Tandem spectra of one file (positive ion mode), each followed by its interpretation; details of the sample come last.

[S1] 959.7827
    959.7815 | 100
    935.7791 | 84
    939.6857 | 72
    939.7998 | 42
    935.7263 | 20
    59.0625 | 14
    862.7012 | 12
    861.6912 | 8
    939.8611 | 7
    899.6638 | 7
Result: Tentative composition C61H103N2O6+. Another ion of the same compound would help confirm this. Retention time: 597 s.

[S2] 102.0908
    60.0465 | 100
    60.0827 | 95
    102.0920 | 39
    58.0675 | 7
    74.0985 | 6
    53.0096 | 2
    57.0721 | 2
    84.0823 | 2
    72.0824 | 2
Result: Tentative composition C5H12NO+. Retention time: 595 s.

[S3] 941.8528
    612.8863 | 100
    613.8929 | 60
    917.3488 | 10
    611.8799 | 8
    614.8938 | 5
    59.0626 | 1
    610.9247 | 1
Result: Tentative composition C61H113O6+. Another ion of the same compound would help confirm this. Much of the strong signal is not assigned to this ion. Retention time: 627 s.

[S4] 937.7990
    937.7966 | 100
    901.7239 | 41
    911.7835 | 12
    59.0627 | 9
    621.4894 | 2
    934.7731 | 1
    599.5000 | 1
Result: Ion formula C59H105N2O6+; adduct and structure open. Another ion of the same compound would help confirm this. Retention time: 606 s.

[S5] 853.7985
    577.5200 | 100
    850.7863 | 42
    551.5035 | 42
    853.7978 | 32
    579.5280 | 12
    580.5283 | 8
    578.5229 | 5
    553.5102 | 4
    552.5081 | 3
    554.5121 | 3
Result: Tentative composition C52H105N2O6+. Another ion of the same compound would help confirm this. Retention time: 640 s.

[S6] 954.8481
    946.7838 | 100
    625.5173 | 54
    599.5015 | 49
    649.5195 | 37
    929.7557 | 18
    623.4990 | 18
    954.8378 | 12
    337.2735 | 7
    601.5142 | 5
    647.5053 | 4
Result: Tentative composition C61H112NO6+. A better scan would help confirm this. Much of the strong signal is not assigned to this ion. Retention time: 607 s.

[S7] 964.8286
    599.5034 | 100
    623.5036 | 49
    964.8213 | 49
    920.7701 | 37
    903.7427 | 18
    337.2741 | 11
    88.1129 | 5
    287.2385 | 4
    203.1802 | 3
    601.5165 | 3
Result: Tentative composition C62H110NO6+. Confidence 0.77. Retention time: 602 s.
Peak assignments: m/z 337.2741 C21H37O3+; m/z 599.5034 C39H67O4+; m/z 623.5036 C41H67O4+; m/z 920.7701 C59H102NO6+ (C3H8 lost)

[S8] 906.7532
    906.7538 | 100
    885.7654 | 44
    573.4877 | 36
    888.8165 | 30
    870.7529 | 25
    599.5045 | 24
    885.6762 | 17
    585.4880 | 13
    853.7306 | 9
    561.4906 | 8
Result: Tentative composition C58H100NO6+. Retention time: 601 s.

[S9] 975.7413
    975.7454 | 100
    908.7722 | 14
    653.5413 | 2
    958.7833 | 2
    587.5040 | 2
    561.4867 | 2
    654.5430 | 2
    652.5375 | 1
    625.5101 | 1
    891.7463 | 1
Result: Tentative composition C65H99O6+. A better scan would help confirm this. Retention time: 610 s.

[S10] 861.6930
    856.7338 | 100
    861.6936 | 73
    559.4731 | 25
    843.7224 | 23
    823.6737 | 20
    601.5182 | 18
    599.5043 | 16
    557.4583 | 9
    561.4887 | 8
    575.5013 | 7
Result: Ion formula C54H94NaO6+; adduct and structure open. Another ion of the same compound would help confirm this. Retention time: 596 s.

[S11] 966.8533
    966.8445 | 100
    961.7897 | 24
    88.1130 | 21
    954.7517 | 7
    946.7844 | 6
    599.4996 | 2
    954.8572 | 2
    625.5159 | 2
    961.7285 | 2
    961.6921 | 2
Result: Tentative composition C62H112NO6+. Retention time: 607 s.

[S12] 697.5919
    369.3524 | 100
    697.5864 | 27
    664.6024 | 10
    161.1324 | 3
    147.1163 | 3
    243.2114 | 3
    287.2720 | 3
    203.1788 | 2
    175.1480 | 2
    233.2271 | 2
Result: Probably CE 22:6, C49H76O2, as [M+H]+. Confidence 0.73. Retention time: 634 s.
Peak assignments: m/z 369.3524 C27H45+; m/z 697.5864 C49H77O2+ precursor

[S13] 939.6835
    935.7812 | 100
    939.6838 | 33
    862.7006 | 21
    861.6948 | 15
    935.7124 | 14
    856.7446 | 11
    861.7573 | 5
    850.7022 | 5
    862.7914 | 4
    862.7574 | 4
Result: Tentative composition C59H96KO6+. Another ion of the same compound would help confirm this. Much of the strong signal is not assigned to this ion. Retention time: 597 s.

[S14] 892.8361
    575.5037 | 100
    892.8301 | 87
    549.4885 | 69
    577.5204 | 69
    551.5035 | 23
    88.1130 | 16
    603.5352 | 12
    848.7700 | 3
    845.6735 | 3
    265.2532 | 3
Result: Ion formula C56H110NO6+; adduct and structure open. Confidence 0.91. Retention time: 624 s.
Peak assignments: m/z 549.4885 C35H65O4+; m/z 551.5035 C35H67O4+; m/z 577.5204 C37H69O4+; m/z 892.8301 C56H110NO6+ precursor

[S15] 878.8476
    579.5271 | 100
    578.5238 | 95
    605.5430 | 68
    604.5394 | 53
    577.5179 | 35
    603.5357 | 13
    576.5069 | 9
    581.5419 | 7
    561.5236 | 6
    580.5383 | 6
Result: Tentative composition C56H112NO5+. Retention time: 641 s.

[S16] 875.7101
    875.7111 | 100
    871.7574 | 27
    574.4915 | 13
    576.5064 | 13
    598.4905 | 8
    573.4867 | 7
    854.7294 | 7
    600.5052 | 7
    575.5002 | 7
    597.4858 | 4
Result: Tentative composition C55H96NaO6+. Confidence 0.56. Retention time: 606 s.
Peak assignments: m/z 575.5002 C35H68NaO4+; m/z 598.4905 C37H67NaO4+•; m/z 875.7111 C55H96NaO6+ precursor

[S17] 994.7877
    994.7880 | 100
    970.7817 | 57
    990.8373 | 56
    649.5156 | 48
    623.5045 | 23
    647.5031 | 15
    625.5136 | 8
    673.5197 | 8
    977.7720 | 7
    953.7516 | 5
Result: Ion formula C65H104NO6+; adduct and structure open. Retention time: 607 s.

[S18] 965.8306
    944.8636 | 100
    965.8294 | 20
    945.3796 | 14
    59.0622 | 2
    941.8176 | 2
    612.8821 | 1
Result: Ion formula C61H109N2O6+; adduct and structure open. Another ion of the same compound would help confirm this. Much of the strong signal is not assigned to this ion. Retention time: 627 s.

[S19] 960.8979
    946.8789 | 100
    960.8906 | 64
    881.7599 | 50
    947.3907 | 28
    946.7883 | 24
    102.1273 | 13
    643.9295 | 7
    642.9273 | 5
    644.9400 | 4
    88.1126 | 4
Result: Tentative composition C61H118NO6+. Confidence 0.74. Retention time: 643 s.
Peak assignments: m/z 946.8789 C60H116NO6+ (CH2 lost); m/z 960.8906 C61H118NO6+ precursor

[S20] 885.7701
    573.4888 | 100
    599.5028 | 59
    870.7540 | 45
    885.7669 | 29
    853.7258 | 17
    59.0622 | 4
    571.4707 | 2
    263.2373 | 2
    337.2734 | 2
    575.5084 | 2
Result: Tentative composition C55H101N2O6+. Another ion of the same compound would help confirm this. Confidence 0.66. Retention time: 601 s.
Peak assignments: m/z 573.4888 C37H65O4+; m/z 885.7669 C55H101N2O6+ precursor

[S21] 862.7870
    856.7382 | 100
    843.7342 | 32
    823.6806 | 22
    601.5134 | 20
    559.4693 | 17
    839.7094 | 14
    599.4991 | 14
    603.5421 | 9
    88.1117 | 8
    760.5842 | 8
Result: Tentative composition C54H104NO6+. Retention time: 597 s.

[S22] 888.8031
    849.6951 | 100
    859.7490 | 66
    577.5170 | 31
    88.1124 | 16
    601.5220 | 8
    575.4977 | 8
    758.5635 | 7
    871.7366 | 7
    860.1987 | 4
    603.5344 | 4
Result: Ion formula C56H106NO6+; adduct and structure open. A better scan would help confirm this. Retention time: 599 s.

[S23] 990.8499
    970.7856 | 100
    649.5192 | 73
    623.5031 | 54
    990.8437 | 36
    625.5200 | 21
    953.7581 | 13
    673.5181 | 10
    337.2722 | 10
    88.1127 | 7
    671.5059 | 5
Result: Tentative composition C64H112NO6+. Confidence 0.61. Retention time: 607 s.
Peak assignments: m/z 337.2722 C21H37O3+; m/z 623.5031 C41H67O4+; m/z 625.5200 C41H69O4+; m/z 649.5192 C43H69O4+; m/z 990.8437 C64H112NO6+ precursor

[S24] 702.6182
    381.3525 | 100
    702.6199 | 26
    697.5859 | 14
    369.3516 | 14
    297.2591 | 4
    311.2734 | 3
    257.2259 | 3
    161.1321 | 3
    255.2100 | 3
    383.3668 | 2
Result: Likely SE 28:2/20:4, CCC=CCC=CCC=CCC=CCCCCCCC(=O)OC1CCC2(C)C(=CCC3C2CCC2(C)C(C(C)C=CC(C)C(C)C)CCC32)C1 or a close isomer (C48H76O2, [M+NH4]+). Class: Steroids and steroid derivatives. Confidence 0.73. Retention time: 634 s.
Peak assignments: m/z 297.2591 C22H33+; m/z 369.3516 C27H45+; m/z 381.3525 C28H45+; m/z 702.6199 C48H80NO2+ precursor
Structure candidates for C48H76O2 [M+NH4]+, most likely first: SE 28:2/20:4, CCC=CCC=CCC=CCC=CCCCCCCC(=O)OC1CCC2(C)C(=CCC3C2CCC2(C)C(C(C)C=CC(C)C(C)C)CCC32)C1: 0.73; CCC=CCC=CCC=CCC=CCCCCCC(=O)OC1CCC2(C)C(=CCC3C2CCC2(C)C(C(C)C=CC(CC)C(C)C)CCC32)C1: 0.03; not listed: 0.24

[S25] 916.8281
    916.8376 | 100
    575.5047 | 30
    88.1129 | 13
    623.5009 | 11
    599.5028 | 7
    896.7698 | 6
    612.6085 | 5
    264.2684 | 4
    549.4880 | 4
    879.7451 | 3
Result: Tentative composition C58H110NO6+. Confidence 0.82. Retention time: 614 s.
Peak assignments: m/z 264.2684 C18H34N+; m/z 549.4880 C35H65O4+; m/z 575.5047 C37H67O4+; m/z 612.6085 C42H78NO+; m/z 916.8376 C58H110NO6+ precursor

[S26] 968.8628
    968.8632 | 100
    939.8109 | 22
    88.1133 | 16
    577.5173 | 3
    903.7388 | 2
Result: Tentative composition C62H114NO6+. A better scan would help confirm this. Retention time: 622 s.

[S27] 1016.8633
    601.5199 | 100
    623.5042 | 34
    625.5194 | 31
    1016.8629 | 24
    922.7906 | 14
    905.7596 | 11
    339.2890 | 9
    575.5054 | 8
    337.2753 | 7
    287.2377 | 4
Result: Tentative composition C66H114NO6+. Retention time: 615 s.
Peak assignments: m/z 287.2377 C20H31O+; m/z 337.2753 C21H37O3+; m/z 339.2890 C21H39O3+; m/z 575.5054 C37H67O4+; m/z 601.5199 C39H69O4+; m/z 623.5042 C41H67O4+; m/z 625.5194 C41H69O4+; m/z 905.7596 C59H101O6+ (C7H13N lost); m/z 922.7906 C59H104NO6+ (C7H10 lost); m/z 1016.8629 C66H114NO6+ precursor

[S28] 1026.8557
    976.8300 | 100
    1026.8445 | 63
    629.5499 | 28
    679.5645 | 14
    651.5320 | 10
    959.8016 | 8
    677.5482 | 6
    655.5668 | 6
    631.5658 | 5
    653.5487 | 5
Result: Tentative composition C67H112NO6+. Confidence 0.82. Retention time: 636 s.
Peak assignments: m/z 629.5499 C41H73O4+; m/z 631.5658 C41H75O4+; m/z 651.5320 C43H71O4+; m/z 653.5487 C43H73O4+; m/z 655.5668 C43H75O4+; m/z 677.5482 C45H73O4+; m/z 679.5645 C45H75O4+; m/z 959.8016 C63H107O6+ (C4H5N lost); m/z 976.8300 C63H110NO6+ (C4H2 lost); m/z 1026.8445 C67H112NO6+ precursor

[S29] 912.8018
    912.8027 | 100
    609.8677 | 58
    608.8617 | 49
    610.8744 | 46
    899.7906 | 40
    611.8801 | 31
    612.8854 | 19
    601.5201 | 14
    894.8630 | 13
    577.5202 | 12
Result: Tentative composition C58H106NO6+. Much of the strong signal is not assigned to this ion. Retention time: 629 s.

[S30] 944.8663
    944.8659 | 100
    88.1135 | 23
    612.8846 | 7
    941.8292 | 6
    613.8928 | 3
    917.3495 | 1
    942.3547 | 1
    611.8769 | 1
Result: Tentative composition C60H114NO6+. A better scan would help confirm this. Retention time: 627 s.

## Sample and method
Species: Mus musculus
Sample: material: plasma; time: 10 months; treatment: maternal control diet, no BPA
Project: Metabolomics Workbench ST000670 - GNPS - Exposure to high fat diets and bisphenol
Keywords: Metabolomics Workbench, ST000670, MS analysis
